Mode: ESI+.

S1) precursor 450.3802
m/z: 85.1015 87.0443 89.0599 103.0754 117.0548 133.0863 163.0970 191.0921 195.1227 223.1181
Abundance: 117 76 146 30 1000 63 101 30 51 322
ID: [M+NH4]+ of C24H48O6; probably methyl 2-[2-[2-(2-pentadecoxyethoxy)ethoxy]ethoxy]acetate, CCCCCCCCCCCCCCCOCCOCCOCCOCC(=O)OC or a near isomer. Observed at 11.7 min.
Peak formulas, by exact mass: 223.1181 C9H19O6+; 195.1227 C8H19O5+; 163.0970 C7H15O4+; 117.0548 C5H9O3+; 87.0443 C4H7O2+; 85.1015 C6H13+
Ranked candidates for C24H48O6 [M+NH4]+: methyl 2-[2-[2-(2-pentadecoxyethoxy)ethoxy]ethoxy]acetate, CCCCCCCCCCCCCCCOCCOCCOCCOCC(=O)OC: 71%; other: 29%

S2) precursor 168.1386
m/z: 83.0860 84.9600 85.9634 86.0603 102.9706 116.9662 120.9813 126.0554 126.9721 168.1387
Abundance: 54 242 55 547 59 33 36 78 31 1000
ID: C10H18NO+; most likely C10H17NO as [M+H]+. No structure assigned. Observed at 14.1 min.
Peak formulas, by exact mass: 168.1387 precursor; 86.0603 C4H8NO+ (loss of C6H10); 83.0860 C6H11+ (loss of C4H7NO)
Ranked candidates for C10H17NO [M+H]+: 1-Cyclohexylpyrrolidin-2-one, O=C1CCCN1C1CCCCC1: 12%; other: 88%

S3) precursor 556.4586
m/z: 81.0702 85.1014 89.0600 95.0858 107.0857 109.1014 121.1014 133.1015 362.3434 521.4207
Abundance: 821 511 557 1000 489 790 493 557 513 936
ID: Best ion formula, uncertain: C32H62NO6+. The call may need more than this one scan. Observed at 12.1 min.
Peak formulas, by exact mass: 521.4207 C32H57O5+ (loss of H2O + NH3); 362.3434 C24H44NO+ (loss of C8H18O5); 121.1014 C9H13+; 109.1014 C8H13+; 107.0857 C8H11+; 95.0858 C7H11+; 85.1014 C6H13+; 81.0702 C6H9+

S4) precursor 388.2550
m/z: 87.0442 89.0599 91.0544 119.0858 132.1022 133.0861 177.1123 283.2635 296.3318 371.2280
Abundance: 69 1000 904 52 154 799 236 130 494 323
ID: [M+NH4]+ of C16H34O9; probably Octaethylene glycol, OCCOCCOCCOCCOCCOCCOCCOCCO or a near isomer. Class: Organooxygen compounds. Observed at 12.2 min.
Peak formulas, by exact mass: 371.2280 C16H35O9+ (loss of NH3); 177.1123 C8H17O4+; 119.0858 C9H11+; 91.0544 C7H7+; 89.0599 C4H9O2+; 87.0442 C4H7O2+
Ranked candidates for C16H34O9 [M+NH4]+: Octaethylene glycol, OCCOCCOCCOCCOCCOCCOCCOCCO: 39%; OCCOCCOCC(COCCOCCO)COCCOCCO: 3%; other: 58%

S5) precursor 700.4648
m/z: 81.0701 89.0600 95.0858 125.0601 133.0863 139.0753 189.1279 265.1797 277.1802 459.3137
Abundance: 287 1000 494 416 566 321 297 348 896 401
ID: Formula candidates: C37H66NO11+ (91% of fragment height). Assuming C37H66NO11+: peaks explained: 277.1802 C17H25O3+, 265.1797 C16H25O3+, 189.1279 C13H17O+, 139.0753 C8H11O2+, 125.0601 C7H9O2+, 95.0858 C7H11+, 81.0701 C6H9+. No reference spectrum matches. Observed at 11.8 min.

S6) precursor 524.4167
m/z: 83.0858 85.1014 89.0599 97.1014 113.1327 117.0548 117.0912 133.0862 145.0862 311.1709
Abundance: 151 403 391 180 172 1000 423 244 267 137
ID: C27H58NO8+; most likely C27H54O8 as [M+NH4]+. No structure assigned. Observed at 11.4 min.
Peak formulas, by exact mass: 311.1709 C13H27O8+; 145.0862 C7H13O3+; 117.0912 C6H13O2+; 117.0548 C5H9O3+; 113.1327 C8H17+; 97.1014 C7H13+; 85.1014 C6H13+; 83.0858 C6H11+

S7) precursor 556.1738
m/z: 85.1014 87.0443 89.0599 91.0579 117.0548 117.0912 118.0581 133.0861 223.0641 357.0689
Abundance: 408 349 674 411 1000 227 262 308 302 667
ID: Fragments with one fitting formula: 117.0912 C6H13O2+, 117.0548 C5H9O3+, 89.0599 C4H9O2+, 87.0443 C4H7O2+, 85.1014 C6H13+. Commonly read as 89.0599 (polyethylene glycol unit), though other structures fit. Formula: undetermined. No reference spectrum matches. Observed at 11.2 min.

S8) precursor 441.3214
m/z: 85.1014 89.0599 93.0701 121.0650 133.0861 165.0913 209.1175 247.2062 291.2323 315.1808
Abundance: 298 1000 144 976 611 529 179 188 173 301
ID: [M+H]+ of C25H44O6; a weak lead is CCCCCCCCCc1ccc(OCCOCCOCCOCCOCCO)cc1 or something close to it. Observed at 10.7 min.
Peak formulas, by exact mass: 315.1808 C16H27O6+ (loss of C9H18); 291.2323 C19H31O2+ (loss of C6H14O4); 247.2062 C17H27O+ (loss of C8H18O5); 209.1175 C12H17O3+; 165.0913 C10H13O2+; 121.0650 C8H9O+; 93.0701 C7H9+; 85.1014 C6H13+
Ranked candidates for C25H44O6 [M+H]+: CCCCCCC(C)(C)c1ccc(OCCOCCOCCOCCOCCO)cc1: 23%; CCCCCCCCCc1ccc(OCCOCCOCCOCCOCCO)cc1: 22%; other: 55%

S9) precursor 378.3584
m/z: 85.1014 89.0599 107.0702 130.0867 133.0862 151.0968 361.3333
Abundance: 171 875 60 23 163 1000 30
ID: [M+NH4]+ of C21H44O4; a weak lead is 2-[2-(2-pentadecoxyethoxy)ethoxy]ethanol, CCCCCCCCCCCCCCCOCCOCCOCCO or something close to it. Class: Organooxygen compounds. Observed at 13.1 min.
Peak formulas, by exact mass: 151.0968 C6H15O4+; 107.0702 C4H11O3+; 85.1014 C6H13+
Ranked candidates for C21H44O4 [M+NH4]+: 2-[2-(2-pentadecoxyethoxy)ethoxy]ethanol, CCCCCCCCCCCCCCCOCCOCCOCCO: 66%; other: 34%

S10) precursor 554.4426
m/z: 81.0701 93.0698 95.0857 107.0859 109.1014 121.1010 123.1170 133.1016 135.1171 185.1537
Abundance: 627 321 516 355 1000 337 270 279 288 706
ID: Best ion formula, uncertain: C32H60NO6+. The call may need more than this one scan. Observed at 12.0 min.
Peak formulas, by exact mass: 185.1537 C11H21O2+; 135.1171 C10H15+; 123.1170 C9H15+; 121.1010 C9H13+; 109.1014 C8H13+; 107.0859 C8H11+; 95.0857 C7H11+; 93.0698 C7H9+; 81.0701 C6H9+

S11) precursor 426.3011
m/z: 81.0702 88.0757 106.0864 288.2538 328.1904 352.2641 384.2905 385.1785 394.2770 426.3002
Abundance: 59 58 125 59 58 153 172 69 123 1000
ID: Best ion formula, uncertain: C27H40NO3+. Observed at 11.9 min.
Peak formulas, by exact mass: 426.3002 precursor; 384.2905 C25H38NO2+ (loss of C2H2O); 352.2641 C24H34NO+ (loss of C3H6O2); 328.1904 C20H26NO3+ (loss of C7H14); 288.2538 C16H34NO3+ (loss of C11H6); 106.0864 C4H12NO2+; 88.0757 C4H10NO+; 81.0702 C6H9+

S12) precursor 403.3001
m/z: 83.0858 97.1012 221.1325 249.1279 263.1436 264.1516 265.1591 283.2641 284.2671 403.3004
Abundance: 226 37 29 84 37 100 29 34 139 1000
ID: Best ion formula, uncertain: C29H39O+. Observed at 13.0 min.
Peak formulas, by exact mass: 403.3004 precursor; 265.1591 C19H21O+ (loss of C10H18); 264.1516 C19H20O+•; 263.1436 C19H19O+ (loss of C10H20); 249.1279 C18H17O+ (loss of C11H22); 221.1325 C17H17+ (loss of C12H22O); 97.1012 C7H13+; 83.0858 C6H11+

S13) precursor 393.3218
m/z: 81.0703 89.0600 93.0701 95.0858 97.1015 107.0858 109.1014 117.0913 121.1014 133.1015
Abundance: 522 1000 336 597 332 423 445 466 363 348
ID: C21H45O6+; most likely C21H44O6 as [M+H]+. No structure assigned. Observed at 10.6 min.
Peak formulas, by exact mass: 121.1014 C9H13+; 117.0913 C6H13O2+; 109.1014 C8H13+; 107.0858 C8H11+; 97.1015 C7H13+; 95.0858 C7H11+; 93.0701 C7H9+; 81.0703 C6H9+

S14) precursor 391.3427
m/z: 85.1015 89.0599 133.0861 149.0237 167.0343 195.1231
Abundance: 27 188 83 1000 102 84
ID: Composition C22H47O5+; not identified further. Observed at 12.3 min.

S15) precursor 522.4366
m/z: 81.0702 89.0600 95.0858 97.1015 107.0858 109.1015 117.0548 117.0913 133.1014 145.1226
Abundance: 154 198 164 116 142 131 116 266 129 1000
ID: Formula candidates: C28H60NO7+ (100% of fragment height). Assuming C28H60NO7+: main product ions: 145.1226 C8H17O2+, 117.0913 C6H13O2+, 117.0548 C5H9O3+, 109.1015 C8H13+, 107.0858 C8H11+, 97.1015 C7H13+, 95.0858 C7H11+, 81.0702 C6H9+. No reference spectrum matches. Observed at 11.2 min.

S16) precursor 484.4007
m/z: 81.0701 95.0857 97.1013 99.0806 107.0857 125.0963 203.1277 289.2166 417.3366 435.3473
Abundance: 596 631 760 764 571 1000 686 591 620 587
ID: C28H54NO5+; most likely C28H50O5 as [M+NH4]+. No structure assigned. Observed at 12.2 min.
Peak formulas, by exact mass: 435.3473 C27H47O4+ (loss of CH7NO); 417.3366 C27H45O3+ (loss of CH9NO2); 203.1277 C10H19O4+; 125.0963 C8H13O+; 107.0857 C8H11+; 99.0806 C6H11O+; 97.1013 C7H13+; 95.0857 C7H11+; 81.0701 C6H9+

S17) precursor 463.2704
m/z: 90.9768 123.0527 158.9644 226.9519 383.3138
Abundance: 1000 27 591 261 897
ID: Best ion formula, uncertain: C21H44NaO7S+. This ion alone may not settle the call. Some main peaks are unassigned, so the spectrum may be mixed. Observed at 13.1 min.

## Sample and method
Source given for the study: environmental samples
MS platform: Q Exactive
Sample: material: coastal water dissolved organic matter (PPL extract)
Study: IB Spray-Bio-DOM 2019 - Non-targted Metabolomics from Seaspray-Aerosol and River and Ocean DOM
